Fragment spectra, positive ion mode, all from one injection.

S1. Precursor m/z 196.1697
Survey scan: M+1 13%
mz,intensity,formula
53.0391,1,C4H5+
55.0184,1,C3H3O+
55.0549,4,C4H7+
56.0499,1,C3H6N+
67.0548,5,C5H7+
69.0705,2,C5H9+
70.0656,1,C4H8N+
79.0547,2,C6H7+
81.0704,5,C6H9+
83.0859,1,C6H11+
84.0449,3,C4H6NO+
84.0811,1,C5H10N+
91.0550,1,C7H7+
93.0705,1,C7H9+
95.0860,4,C7H11+
97.0650,1,C6H9O+
105.0706,1,C8H9+
149.1326,1,C11H17+
161.1323,1,C12H17+
178.1590,1,C12H20N+
196.1698,100,precursor
What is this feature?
Ion C12H22NO+, likely [M+H]+ of C12H21NO; structure open. Estimated probability 0.75. RT = 3.7 min Collision energy 57.
Ranked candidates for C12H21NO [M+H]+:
- 5-[(E)-oct-1-enyl]pyrrolidin-2-one, CCCCCCC=CC1CCC(=O)N1 (16%)
- not listed (84%)

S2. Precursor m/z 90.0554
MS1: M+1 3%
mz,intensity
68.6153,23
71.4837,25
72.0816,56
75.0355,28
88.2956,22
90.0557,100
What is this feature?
Ion formula C3H8NO2+; adduct and structure open. This scan alone may not settle the call. Much of the strong signal is not assigned to this ion. RT = 3.7 min Collision energy 57.

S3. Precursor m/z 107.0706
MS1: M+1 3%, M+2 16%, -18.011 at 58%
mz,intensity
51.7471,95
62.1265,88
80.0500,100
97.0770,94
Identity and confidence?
Best ion formula, uncertain: C4H11O3+. Possibly formed in the source. Much of the strong signal is not assigned to this ion. RT = 3.8 min Collision energy 57.

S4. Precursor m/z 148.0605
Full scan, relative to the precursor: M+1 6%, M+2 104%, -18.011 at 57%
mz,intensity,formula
56.0500,12,C3H6N+
84.0449,100,C4H6NO+
102.0551,26,C4H8NO2+
111.9702,9,
120.0812,12,
Best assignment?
Ion C5H10NO4+, likely [M+H]+ of C5H9NO4; structure open. Likely class: Carboxylic acids and derivatives. Estimated probability 0.86. RT = 3.8 min Collision energy 57.
Ranked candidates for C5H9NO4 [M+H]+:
- glutamic acid, NC(CCC(=O)O)C(=O)O (41%)
- 4-Hydroxyglutamate semialdehyde, NC(CC(O)C=O)C(=O)O (3%)
- not listed (56%)

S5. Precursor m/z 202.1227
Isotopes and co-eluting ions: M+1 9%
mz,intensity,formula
72.9376,4,
104.9309,3,
130.0654,8,C9H8N+
131.0736,11,C9H9N+•
132.9689,4,
144.0812,5,C10H10N+
145.0890,9,C10H11N+•
146.0964,5,C10H12N+
150.9806,4,
159.0683,7,C10H9NO+•
173.0841,5,
174.0914,59,C11H12NO+
178.9757,4,
202.1229,100,precursor
What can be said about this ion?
Tentatively 6-ethoxy-2,4-dimethylquinoline, CCOc1ccc2nc(C)cc(C)c2c1 (C13H15NO, [M+H]+). Estimated probability 0.65. RT = 3.8 min Collision energy 57.
Ranked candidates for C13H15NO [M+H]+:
- 6-ethoxy-2,4-dimethylquinoline, CCOc1ccc2nc(C)cc(C)c2c1 (65%)
- not listed (35%)

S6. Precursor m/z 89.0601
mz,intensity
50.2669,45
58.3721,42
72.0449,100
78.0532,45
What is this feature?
Best ion formula, uncertain: C4H9O2+. Possibly formed in the source. Much of the strong signal is not assigned to this ion. RT = 3.8 min Collision energy 57.

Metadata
MS platform: Thermo Q Exactive HF hybrid Orbitrap
Medium: Brain Heart Infusion
Treatment: Nizatidine
Material: bacterial growth medium
Run type: medium control
Dose: 20 µM
Dataset: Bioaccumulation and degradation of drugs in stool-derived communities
